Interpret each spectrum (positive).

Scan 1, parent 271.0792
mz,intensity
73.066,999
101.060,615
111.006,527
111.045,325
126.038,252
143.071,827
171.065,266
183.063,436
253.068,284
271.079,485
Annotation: Small ions: 111.045 C6H7O2+, 101.060 C5H9O2+. RT 2.9 min.

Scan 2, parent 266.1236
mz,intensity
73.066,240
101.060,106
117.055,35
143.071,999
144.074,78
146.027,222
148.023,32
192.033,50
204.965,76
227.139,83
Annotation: Ion formula probably C10H20NO7+. This ion alone may not settle the call. Estimated probability 0.65. RT 2.9 min.
Peak assignments: 73.066 = C4H9O+ | 101.060 = C5H9O2+

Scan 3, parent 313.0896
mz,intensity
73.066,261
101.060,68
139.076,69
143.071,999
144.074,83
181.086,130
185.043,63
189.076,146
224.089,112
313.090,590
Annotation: Small ions: 101.060 C5H9O2+. Formula candidates: C12H18NaO8+ (score 0.20, explains 77%). RT 2.9 min.

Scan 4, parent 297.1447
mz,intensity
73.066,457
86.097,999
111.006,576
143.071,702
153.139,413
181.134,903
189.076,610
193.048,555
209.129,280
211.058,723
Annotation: Small ions: 153.139 C9H17N2+, 86.097 C5H12N+. Possible markers: 86.097 (leucine or isoleucine immonium). RT 2.9 min.

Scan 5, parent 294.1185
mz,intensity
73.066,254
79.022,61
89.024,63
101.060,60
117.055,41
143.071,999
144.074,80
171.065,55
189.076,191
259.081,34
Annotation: Likely formula C11H16O8 ([M+NH4]+, ion C11H20NO8+). Estimated probability 0.75. RT 3.0 min.
Peak assignments: 73.066 = C4H9O+ | 89.024 = C3H5O3+ | 101.060 = C5H9O2+ | 117.055 = C5H9O3+ | 171.065 = C8H11O4+ | 189.076 = C8H13O5+

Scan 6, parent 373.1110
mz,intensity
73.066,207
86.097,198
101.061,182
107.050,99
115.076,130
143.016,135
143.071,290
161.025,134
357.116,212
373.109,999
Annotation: Small ions: 115.076 C6H11O2+, 107.050 C7H7O+, 101.061 C5H9O2+, 86.097 C5H12N+. Possible markers: 86.097 (leucine or isoleucine immonium). RT 3.0 min.

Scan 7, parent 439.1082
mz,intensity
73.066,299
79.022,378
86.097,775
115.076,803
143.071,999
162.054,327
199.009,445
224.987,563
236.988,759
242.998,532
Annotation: Small ions: 115.076 C6H11O2+, 86.097 C5H12N+, 73.066 C4H9O+. Possible markers: 86.097 (leucine or isoleucine immonium). RT 3.0 min.

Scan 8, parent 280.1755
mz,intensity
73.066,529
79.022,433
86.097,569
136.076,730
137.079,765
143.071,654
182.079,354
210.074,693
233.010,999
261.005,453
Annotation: Ion formula probably C12H26NO6+. A better scan would help confirm this. RT 3.0 min.

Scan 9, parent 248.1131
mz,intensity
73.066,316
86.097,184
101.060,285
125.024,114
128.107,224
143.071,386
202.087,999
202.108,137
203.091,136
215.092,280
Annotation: Ion formula probably C10H18NO6+. Estimated probability 0.72. RT 3.0 min.
Peak assignments: 73.066 = C4H9O+ | 86.097 = C5H12N+ | 101.060 = C5H9O2+ | 125.024 = C6H5O3+ | 128.107 = C7H14NO+ | 202.108 = C9H16NO4+ loss of CH2O2

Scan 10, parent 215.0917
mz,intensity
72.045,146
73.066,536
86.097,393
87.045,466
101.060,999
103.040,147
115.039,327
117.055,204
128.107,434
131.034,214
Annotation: Small ions: 117.055 C5H9O3+, 115.039 C5H7O3+, 103.040 C4H7O3+, 101.060 C5H9O2+, 87.045 C4H7O2+. RT 3.0 min.

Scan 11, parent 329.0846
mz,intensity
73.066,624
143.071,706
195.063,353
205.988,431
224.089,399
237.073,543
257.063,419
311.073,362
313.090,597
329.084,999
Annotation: No confident match or formula. RT 3.0 min.

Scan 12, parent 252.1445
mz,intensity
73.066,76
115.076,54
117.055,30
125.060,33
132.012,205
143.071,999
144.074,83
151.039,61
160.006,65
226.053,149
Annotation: Likely formula C10H18O6 ([M+NH4]+, ion C10H22NO6+). Estimated probability 0.85. RT 3.0 min.
Possible structures for C10H18O6 [M+NH4]+ (probability): 7-(2,3-dihydroxypropoxy)-7-oxoheptanoic acid, O=C(O)CCCCCC(=O)OCC(O)CO (in silico), p=0.13 | O=C(O)CCCCCC(=O)OC(CO)CO (in silico), p=0.04 | none of these, p=0.83
Peak assignments: 73.066 = C4H9O+ | 115.076 = C6H11O2+

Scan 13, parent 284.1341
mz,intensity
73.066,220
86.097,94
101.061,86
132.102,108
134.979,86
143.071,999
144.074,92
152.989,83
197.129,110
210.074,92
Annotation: Small ions: 132.102 C6H14NO2+, 101.061 C5H9O2+, 86.097 C5H12N+. Formula candidates: C10H22NO8+ (score 0.31, explains 62%). RT 3.0 min.

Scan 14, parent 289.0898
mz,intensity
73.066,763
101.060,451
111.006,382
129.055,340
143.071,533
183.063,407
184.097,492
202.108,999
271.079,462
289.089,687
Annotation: Small ions: 129.055 C6H9O3+, 101.060 C5H9O2+. RT 3.0 min.

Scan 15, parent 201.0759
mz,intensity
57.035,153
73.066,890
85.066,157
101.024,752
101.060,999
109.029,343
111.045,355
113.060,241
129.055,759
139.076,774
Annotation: Ion formula probably C9H13O5+. Estimated probability 0.82. RT 3.0 min.
Peak assignments: 57.035 = C3H5O+ | 73.066 = C4H9O+ | 85.066 = C5H9O+ | 101.024 = C4H5O3+ | 101.060 = C5H9O2+ | 109.029 = C6H5O2+ loss of C3H8O3 | 111.045 = C6H7O2+ loss of C3H6O3 | 113.060 = C6H9O2+ loss of C3H4O3 | 129.055 = C6H9O3+ loss of C3H4O2 | 139.076 = C8H11O2+ loss of CH2O3

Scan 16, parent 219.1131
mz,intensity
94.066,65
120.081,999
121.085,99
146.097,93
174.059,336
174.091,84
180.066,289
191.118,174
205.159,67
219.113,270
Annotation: Likely formula C12H14N2O2 ([M+H]+, ion C12H15N2O2+). Estimated probability 0.84. RT 3.0 min.
Peak assignments: 94.066 = C6H8N+ | 120.081 = C8H10N+ loss of C4H5NO2 | 146.097 = C10H12N+ loss of C2H3NO2 | 174.091 = C11H12NO+ loss of CH3NO | 191.118 = C11H15N2O+ loss of CO | 219.113 = C12H15N2O2+ (precursor)

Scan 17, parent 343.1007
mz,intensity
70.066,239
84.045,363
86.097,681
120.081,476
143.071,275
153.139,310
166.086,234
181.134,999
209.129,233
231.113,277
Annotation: Small ions: 120.081 C8H10N+, 86.097 C5H12N+, 84.045 C4H6NO+. Possible markers: 120.081 (phenylalanine immonium), 86.097 (leucine or isoleucine immonium), 84.045 (glutamate or glutamine fragment). Formula candidates: C9H20N4O8P+ (score 0.17, explains 70%). RT 3.0 min.

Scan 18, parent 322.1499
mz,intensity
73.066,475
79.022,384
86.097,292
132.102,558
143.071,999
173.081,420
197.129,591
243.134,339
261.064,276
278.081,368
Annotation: Small ions: 132.102 C6H14NO2+, 86.097 C5H12N+. Possible markers: 86.097 (leucine or isoleucine immonium). RT 3.0 min.

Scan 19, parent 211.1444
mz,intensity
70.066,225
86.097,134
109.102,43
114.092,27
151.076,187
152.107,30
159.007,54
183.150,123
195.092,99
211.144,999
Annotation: [M+H]+ of C11H18N2O2; probably Cyclo(proline-leucine), CC(C)CC1NC(=O)C2CCCN2C1=O or a near isomer. Likely class: Carboxylic acids and derivatives. Estimated probability 0.77. RT 3.0 min.
Possible structures for C11H18N2O2 [M+H]+ (probability): Cyclo(proline-leucine), CC(C)CC1NC(=O)C2CCCN2C1=O, p=0.77 | none of these, p=0.23
Peak assignments: 70.066 = C4H8N+ | 86.097 = C5H12N+ | 109.102 = C8H13+ | 114.092 = C6H12NO+ loss of C5H7NO | 151.076 = C9H11O2+ loss of C2H8N2 | 152.107 = C9H14NO+ loss of C2H5NO | 183.150 = C10H19N2O+ loss of CO | 211.144 = C11H19N2O2+ (precursor)

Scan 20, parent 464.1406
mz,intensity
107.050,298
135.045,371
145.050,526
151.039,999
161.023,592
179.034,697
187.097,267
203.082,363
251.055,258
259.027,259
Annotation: Small ions: 107.050 C7H7O+. RT 3.0 min.

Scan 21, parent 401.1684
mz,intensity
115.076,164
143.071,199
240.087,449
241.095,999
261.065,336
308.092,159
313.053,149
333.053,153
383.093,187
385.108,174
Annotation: Small ions: 115.076 C6H11O2+. RT 3.0 min.

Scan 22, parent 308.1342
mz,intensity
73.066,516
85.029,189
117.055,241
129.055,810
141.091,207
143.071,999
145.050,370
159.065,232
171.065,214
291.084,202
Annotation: Ion formula probably C12H22NO8+. A better scan would help confirm this. Estimated probability 0.68. RT 3.1 min.
Peak assignments: 73.066 = C4H9O+ | 85.029 = C4H5O2+ | 117.055 = C5H9O3+ | 129.055 = C6H9O3+ | 141.091 = C8H13O2+ | 145.050 = C6H9O4+ | 159.065 = C7H11O4+ | 171.065 = C8H11O4+

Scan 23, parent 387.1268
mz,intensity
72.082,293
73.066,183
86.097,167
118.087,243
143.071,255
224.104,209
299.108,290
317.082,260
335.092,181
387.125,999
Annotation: Small ions: 118.087 C5H12NO2+, 86.097 C5H12N+. Possible markers: 86.097 (leucine or isoleucine immonium). RT 3.1 min.

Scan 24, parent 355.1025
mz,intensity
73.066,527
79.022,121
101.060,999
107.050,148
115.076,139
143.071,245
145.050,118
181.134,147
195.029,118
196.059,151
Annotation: Small ions: 115.076 C6H11O2+, 107.050 C7H7O+, 101.060 C5H9O2+. RT 3.2 min.

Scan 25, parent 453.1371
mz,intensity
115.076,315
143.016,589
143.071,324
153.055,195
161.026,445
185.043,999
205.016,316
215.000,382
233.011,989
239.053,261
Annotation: Ion formula probably C19H26NaO11+. A better scan would help confirm this. RT 3.2 min.

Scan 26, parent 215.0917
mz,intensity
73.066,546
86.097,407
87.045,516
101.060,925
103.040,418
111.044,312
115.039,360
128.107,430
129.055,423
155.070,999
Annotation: Precursor loses C2H4O2 to 155.070. Small ions: 129.055 C6H9O3+, 115.039 C5H7O3+, 111.044 C6H7O2+, 103.040 C4H7O3+, 101.060 C5H9O2+, 87.045 C4H7O2+, 73.066 C4H9O+. RT 3.2 min.

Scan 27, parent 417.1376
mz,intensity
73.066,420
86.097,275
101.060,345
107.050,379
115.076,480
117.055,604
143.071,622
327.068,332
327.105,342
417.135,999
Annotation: Small ions: 117.055 C5H9O3+, 115.076 C6H11O2+, 107.050 C7H7O+, 101.060 C5H9O2+, 86.097 C5H12N+. Possible markers: 86.097 (leucine or isoleucine immonium). RT 3.3 min.

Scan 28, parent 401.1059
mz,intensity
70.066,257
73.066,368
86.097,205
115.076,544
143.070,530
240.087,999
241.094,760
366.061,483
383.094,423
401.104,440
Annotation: Small ions: 115.076 C6H11O2+, 86.097 C5H12N+. Possible markers: 86.097 (leucine or isoleucine immonium). RT 3.3 min.

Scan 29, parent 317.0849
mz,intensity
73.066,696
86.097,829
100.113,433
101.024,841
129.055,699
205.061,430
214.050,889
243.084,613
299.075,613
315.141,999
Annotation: Precursor loses H2O to 299.075. Small ions: 129.055 C6H9O3+, 101.024 C4H5O3+, 100.113 C6H14N+, 86.097 C5H12N+. Possible markers: 86.097 (leucine or isoleucine immonium). RT 3.3 min.

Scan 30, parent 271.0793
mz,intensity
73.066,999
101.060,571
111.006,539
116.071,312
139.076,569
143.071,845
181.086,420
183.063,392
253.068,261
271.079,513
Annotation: Small ions: 116.071 C5H10NO2+, 101.060 C5H9O2+. RT 3.3 min.

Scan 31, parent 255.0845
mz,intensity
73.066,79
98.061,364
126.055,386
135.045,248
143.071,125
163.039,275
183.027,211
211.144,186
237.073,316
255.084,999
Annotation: Small ions: 126.055 C6H8NO2+, 98.061 C5H8NO+. RT 3.3 min.

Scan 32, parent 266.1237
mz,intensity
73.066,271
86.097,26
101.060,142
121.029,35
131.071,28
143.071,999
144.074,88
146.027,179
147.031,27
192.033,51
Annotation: Ion formula probably C10H20NO7+. This ion alone may not settle the call. Estimated probability 0.51. RT 3.3 min.
Peak assignments: 73.066 = C4H9O+ | 101.060 = C5H9O2+

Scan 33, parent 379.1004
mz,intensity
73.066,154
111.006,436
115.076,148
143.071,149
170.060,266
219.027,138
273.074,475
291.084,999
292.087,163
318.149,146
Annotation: Small ions: 115.076 C6H11O2+. RT 3.3 min.

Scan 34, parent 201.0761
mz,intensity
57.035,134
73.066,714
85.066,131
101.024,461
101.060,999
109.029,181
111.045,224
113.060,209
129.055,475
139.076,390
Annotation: Ion formula probably C9H13O5+. Estimated probability 0.82. RT 3.3 min.
Peak assignments: 57.035 = C3H5O+ | 73.066 = C4H9O+ | 85.066 = C5H9O+ | 101.024 = C4H5O3+ | 101.060 = C5H9O2+ | 109.029 = C6H5O2+ loss of C3H8O3 | 111.045 = C6H7O2+ loss of C3H6O3 | 113.060 = C6H9O2+ loss of C3H4O3 | 129.055 = C6H9O3+ loss of C3H4O2 | 139.076 = C8H11O2+ loss of CH2O3

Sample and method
Species: Fusarium fujikuroi
Instrument: Q Exactive
Treatment: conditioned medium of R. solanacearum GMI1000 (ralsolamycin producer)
Material: culture extract
Medium: high-nitrogen ICI medium (60 mM NH4NO3)
Title: Fusarium
MassIVE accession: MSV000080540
